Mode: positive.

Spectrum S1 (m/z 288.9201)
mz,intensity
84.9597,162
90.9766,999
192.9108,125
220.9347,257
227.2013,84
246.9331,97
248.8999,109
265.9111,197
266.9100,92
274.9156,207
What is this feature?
Likely inorganic or metal-containing ion. Confidence 0.80. Retention 13 s.

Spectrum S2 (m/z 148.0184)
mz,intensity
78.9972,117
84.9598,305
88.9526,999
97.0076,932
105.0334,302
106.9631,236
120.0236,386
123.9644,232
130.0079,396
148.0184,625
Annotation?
Mass differences fit H2O to 130.0079, CO to 120.0236. Retention 14 s.

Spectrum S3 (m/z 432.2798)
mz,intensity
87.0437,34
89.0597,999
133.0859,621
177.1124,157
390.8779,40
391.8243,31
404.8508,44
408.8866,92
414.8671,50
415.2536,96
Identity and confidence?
Likely Nonaethylene glycol, OCCOCCOCCOCCOCCOCCOCCOCCOCCO (C18H38O10, [M+NH4]+). Likely class: Organooxygen compounds. Confidence 0.86. Retention 14 s.
Chance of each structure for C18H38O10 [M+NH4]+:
  Nonaethylene glycol, OCCOCCOCCOCCOCCOCCOCCOCCOCCO 0.86
  none of these 0.14
Peak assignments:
  89.0597: C4H9O2+ from *CCOCCO
  177.1124: C8H17O4+ from *CCOCCOCCOCCO
  415.2536: C18H39O10+ (NH3 lost)

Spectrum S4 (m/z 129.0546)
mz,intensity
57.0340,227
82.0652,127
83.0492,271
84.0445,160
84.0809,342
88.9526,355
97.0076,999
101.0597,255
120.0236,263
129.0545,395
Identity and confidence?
Mass differences fit CO to 101.0597, CH2O2 to 83.0492. By mass alone: 101.0597 C5H9O2+, 84.0445 C4H6NO+, 83.0492 C5H7O+, 57.0340 C3H5O+. Retention 14 s.

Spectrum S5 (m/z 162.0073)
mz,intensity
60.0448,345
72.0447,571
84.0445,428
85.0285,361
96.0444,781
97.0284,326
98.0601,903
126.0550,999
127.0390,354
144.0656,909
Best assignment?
Likely inorganic or metal-containing ion. This scan alone may not settle the call. Confidence 0.78. Retention 14 s.

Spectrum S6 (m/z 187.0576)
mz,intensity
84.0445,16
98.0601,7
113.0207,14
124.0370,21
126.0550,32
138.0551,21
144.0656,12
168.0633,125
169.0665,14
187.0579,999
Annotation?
Ion formula probably C6H12NaO5+. This scan alone may not settle the call. Retention 15 s.

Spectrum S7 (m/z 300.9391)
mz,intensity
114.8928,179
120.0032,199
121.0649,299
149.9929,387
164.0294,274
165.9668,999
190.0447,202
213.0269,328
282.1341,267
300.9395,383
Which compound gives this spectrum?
Likely inorganic or metal-containing ion. This scan alone may not settle the call. Confidence 0.78. Retention 15 s.

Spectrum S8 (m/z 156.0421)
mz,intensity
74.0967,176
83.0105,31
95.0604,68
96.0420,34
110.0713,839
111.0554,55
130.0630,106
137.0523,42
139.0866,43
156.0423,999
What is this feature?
Ion formula probably C3H11NO4P+. The call may need more than this one scan. Retention 16 s.

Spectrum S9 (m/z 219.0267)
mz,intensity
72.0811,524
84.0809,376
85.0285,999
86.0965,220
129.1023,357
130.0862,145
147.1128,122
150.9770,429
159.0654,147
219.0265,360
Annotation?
By mass alone: 85.0285 C4H5O2+. Retention 17 s.

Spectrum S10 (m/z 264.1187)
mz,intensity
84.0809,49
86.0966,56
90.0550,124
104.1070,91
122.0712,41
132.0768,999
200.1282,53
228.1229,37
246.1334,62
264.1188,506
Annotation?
Tentatively Creatine riboside, CN(CC(=O)O)C(N)=NC1OC(CO)C(O)C1O (C9H17N3O6, [M+H]+). Confidence 0.66. Retention 17 s.
Chance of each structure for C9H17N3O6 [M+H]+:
  Creatine riboside, CN(CC(=O)O)C(N)=NC1OC(CO)C(O)C1O 0.66
  none of these 0.34
Peak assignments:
  84.0809: C5H10N+
  86.0966: C5H12N+
  90.0550: C3H8NO2+
  104.1070: C5H14NO+
  122.0712: C6H8N3+
  132.0768: C4H10N3O2+
  264.1188: C9H18N3O6+ (precursor)

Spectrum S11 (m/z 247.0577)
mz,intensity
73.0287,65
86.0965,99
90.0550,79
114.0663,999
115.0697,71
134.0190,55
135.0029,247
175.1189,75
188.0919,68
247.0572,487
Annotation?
By mass alone: 114.0663 C4H8N3O+, 90.0550 C3H8NO2+, 86.0965 C5H12N+, 73.0287 C3H5O2+. Retention 18 s.

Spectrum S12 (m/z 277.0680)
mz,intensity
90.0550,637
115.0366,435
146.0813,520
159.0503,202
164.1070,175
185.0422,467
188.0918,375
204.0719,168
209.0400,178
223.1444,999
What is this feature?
Ion formula probably C12H14NaO6+. Another ion of the same compound would help confirm this. Retention 18 s.

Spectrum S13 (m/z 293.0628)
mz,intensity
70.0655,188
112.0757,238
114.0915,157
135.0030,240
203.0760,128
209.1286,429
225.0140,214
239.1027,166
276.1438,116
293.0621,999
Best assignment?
By mass alone: 114.0915 C6H12NO+, 112.0757 C6H10NO+, 70.0655 C4H8N+. Retention 18 s.

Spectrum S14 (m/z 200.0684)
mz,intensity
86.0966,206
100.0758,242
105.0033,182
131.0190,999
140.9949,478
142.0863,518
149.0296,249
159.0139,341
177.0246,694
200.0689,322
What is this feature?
Ion formula probably C7H15KNO3+. Another ion of the same compound would help confirm this. Retention 18 s.

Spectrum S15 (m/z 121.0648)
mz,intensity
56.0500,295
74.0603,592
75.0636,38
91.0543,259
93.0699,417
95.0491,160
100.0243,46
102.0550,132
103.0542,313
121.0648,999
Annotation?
Composition C8H9O+; not identified further. Confidence 0.97. Retention 19 s.
Peak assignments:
  91.0543: C7H7+ (CH2O lost)
  93.0699: C7H9+ (CO lost)
  95.0491: C6H7O+ (C2H2 lost)
  103.0542: C8H7+ (H2O lost)
  121.0648: C8H9O+ (precursor)

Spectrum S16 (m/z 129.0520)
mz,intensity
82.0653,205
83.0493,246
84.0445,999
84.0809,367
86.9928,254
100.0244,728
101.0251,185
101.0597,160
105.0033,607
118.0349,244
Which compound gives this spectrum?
By mass alone: 84.0445 C4H6NO+. Retention 19 s.

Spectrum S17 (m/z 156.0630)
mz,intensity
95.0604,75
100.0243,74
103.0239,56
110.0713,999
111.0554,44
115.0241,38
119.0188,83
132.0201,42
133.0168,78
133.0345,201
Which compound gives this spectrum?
Ion formula probably C5H11NNaO3+. Retention 19 s.

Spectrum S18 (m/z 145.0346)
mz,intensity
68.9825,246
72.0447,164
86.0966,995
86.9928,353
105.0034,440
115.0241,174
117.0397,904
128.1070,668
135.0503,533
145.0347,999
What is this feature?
Mass differences fit CO to 117.0397, CH2O to 115.0241. Retention 19 s.

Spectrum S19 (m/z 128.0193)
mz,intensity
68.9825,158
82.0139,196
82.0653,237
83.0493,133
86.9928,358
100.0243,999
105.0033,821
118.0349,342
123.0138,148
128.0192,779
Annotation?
Reads as magnesium adduct ion (MgC3H6NO3+). Confidence 0.73. Retention 20 s.

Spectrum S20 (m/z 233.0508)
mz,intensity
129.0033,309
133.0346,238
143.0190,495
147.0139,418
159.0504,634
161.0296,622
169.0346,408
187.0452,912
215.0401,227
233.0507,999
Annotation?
Mass differences fit H2O to 215.0401, CH2O2 to 187.0452, CH2O2 + H2O to 169.0346, C2H2O3 to 159.0504. Retention 20 s.

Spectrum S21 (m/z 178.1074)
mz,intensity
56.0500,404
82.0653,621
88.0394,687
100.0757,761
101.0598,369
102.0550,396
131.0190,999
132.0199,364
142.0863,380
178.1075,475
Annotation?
Likely formula C7H15NO4 ([M+H]+, ion C7H16NO4+). Confidence 0.86. Retention 21 s.
Chance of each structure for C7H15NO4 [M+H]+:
  N-methyldeoxynojirimycin, CN1CC(O)C(O)C(O)C1CO 0.07
  N-(1,3,4-trihydroxypentan-2-yl)acetamide, CC(=O)NC(CO)C(O)C(C)O 0.05
  none of these 0.88
Peak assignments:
  56.0500: C3H6N+
  82.0653: C5H8N+ (C2H8O4 lost)
  88.0394: C3H6NO2+ (C4H10O2 lost)
  100.0757: C5H10NO+ (C2H6O3 lost)
  101.0598: C5H9O2+ (C2H7NO2 lost)
  102.0550: C4H8NO2+ (C3H8O2 lost)
  142.0863: C7H12NO2+ (2 H2O lost)
  178.1075: C7H16NO4+ (precursor)

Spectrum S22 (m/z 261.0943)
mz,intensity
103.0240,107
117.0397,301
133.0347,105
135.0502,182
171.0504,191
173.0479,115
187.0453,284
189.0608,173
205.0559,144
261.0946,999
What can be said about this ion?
No annotation. Retention 21 s.

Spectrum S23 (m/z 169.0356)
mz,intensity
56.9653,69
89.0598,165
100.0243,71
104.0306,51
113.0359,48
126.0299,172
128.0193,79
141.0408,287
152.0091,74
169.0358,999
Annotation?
Tentatively Uric acid, O=c1[nH]c(=O)c2[nH]c(O)nc2[nH]1 (C5H4N4O3, [M+H]+). Retention 22 s.

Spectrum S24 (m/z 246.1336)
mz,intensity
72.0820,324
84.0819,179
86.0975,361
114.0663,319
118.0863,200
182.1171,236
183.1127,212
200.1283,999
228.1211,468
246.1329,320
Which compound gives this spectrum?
Composition C11H20NO5+; not identified further. This scan alone may not settle the call. Retention 23 s.

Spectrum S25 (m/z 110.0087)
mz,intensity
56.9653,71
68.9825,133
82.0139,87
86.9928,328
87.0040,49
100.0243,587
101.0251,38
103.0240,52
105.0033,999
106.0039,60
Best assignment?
Reads as magnesium adduct ion (MgC3H4NO2+). Confidence 0.82. Retention 24 s.

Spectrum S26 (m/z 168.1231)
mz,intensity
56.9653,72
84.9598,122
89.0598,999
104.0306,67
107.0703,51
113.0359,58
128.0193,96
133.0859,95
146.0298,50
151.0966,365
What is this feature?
Tentatively Triethylene glycol, OCCOCCOCCO (C6H14O4, [M+NH4]+). Confidence 0.70. Retention 24 s.
Chance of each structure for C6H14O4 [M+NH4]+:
  Triethylene glycol, OCCOCCOCCO 0.70
  1-[1-(1-hydroxyethoxy)ethoxy]ethanol, CC(O)OC(C)OC(C)O 0.04
  none of these 0.26
Peak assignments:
  89.0598: C4H9O2+ (C2H9NO2 lost)
  107.0703: C4H11O3+ (C2H7NO lost)
  151.0966: C6H15O4+ (NH3 lost)

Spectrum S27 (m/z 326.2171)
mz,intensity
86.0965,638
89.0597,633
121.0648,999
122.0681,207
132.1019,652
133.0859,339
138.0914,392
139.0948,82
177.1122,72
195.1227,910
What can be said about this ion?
Ion formula probably C14H32NO7+. Another ion of the same compound would help confirm this. Confidence 0.65. Retention 25 s.
Peak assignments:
  86.0965: C5H12N+
  89.0597: C4H9O2+
  121.0648: C8H9O+
  132.1019: C6H14NO2+
  138.0914: C8H12NO+
  177.1122: C8H17O4+
  195.1227: C8H19O5+

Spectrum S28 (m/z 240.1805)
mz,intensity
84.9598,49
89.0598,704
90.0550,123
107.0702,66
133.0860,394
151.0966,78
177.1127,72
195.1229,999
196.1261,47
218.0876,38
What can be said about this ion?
Likely 3,6,9,12-Tetraoxatetradecan-1-ol, CCOCCOCCOCCOCCO (C10H22O5, [M+NH4]+). Likely class: Organooxygen compounds. Confidence 0.71. Retention 25 s.
Chance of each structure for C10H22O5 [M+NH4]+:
  3,6,9,12-Tetraoxatetradecan-1-ol, CCOCCOCCOCCOCCO 0.71
  none of these 0.29
Peak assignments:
  89.0598: C4H9O2+
  107.0702: C4H11O3+ from *OCCOCCO
  151.0966: C6H15O4+ from *OCCOCCOCCO
  177.1127: C8H17O4+ (C2H9NO lost)
  195.1229: C8H19O5+ (C2H7N lost)

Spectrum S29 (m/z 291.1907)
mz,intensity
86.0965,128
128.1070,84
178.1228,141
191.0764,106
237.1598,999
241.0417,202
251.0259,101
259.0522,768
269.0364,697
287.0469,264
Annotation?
Mass differences fit 3 H2O to 237.1598. By mass alone: 128.1070 C7H14NO+, 86.0965 C5H12N+. Retention 26 s.

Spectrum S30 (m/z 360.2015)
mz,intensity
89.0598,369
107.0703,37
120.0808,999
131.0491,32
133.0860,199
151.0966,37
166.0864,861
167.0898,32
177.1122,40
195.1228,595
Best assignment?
Ranked ion formulas (unconfirmed): C17H30NO7+ (90% of fragment height). If C17H30NO7+: peaks explained: 195.1228 C8H19O5+, 166.0864 C9H12NO2+, 89.0598 C4H9O2+. Retention 28 s.

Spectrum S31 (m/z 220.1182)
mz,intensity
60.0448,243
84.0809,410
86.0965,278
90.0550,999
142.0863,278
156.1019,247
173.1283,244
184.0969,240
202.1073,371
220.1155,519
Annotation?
Likely pantothenic acid, CC(C)(CO)C(O)C(=O)NCCC(=O)O (C9H17NO5, [M+H]+). Confidence 0.78. Retention 29 s.
Chance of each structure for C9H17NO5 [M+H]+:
  pantothenic acid, CC(C)(CO)C(O)C(=O)NCCC(=O)O 0.78
  3-[(3,5-dihydroxy-3-methylpentanoyl)amino]propanoic acid, CC(O)(CCO)CC(=O)NCCC(=O)O 0.03
  none of these 0.19
Peak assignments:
  60.0448: C2H6NO+
  84.0809: C5H10N+
  86.0965: C5H12N+
  90.0550: C3H8NO2+
  142.0863: C7H12NO2+ (C2H6O3 lost)
  156.1019: C8H14NO2+ (CH2O2 + H2O lost)
  184.0969: C9H14NO3+ (2 H2O lost)
  202.1073: C9H16NO4+ (H2O lost)
  220.1155: C9H18NO5+ (precursor)

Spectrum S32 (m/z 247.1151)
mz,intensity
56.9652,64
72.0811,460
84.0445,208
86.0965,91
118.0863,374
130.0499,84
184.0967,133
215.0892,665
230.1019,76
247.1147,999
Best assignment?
Mass differences fit CH4O to 215.0892. By mass alone: 118.0863 C5H12NO2+, 86.0965 C5H12N+, 84.0445 C4H6NO+, 72.0811 C4H10N+. Retention 29 s.

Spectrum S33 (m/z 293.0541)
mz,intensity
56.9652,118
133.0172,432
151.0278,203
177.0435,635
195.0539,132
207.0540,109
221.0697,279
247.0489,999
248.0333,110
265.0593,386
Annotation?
Reads as calcium adduct ion (CaC9H17O8+). Confidence 0.74. Retention 31 s.

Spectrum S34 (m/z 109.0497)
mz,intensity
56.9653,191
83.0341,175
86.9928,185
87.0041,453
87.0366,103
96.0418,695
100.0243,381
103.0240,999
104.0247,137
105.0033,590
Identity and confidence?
Reads as magnesium adduct ion (MgC5H9O+). Confidence 0.75. Retention 31 s.

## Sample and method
Organism or sample type: Homo sapiens
Instrument: Q Exactive
Study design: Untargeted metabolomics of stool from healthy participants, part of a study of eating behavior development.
Extract: ethanol-water (9:1)
Clinical group: healthy
Method: C18 RP-UHPLC, Q Exactive, positive mode
Material: stool
Dataset: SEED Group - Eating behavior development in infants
Tags: Metabolomics
Accession: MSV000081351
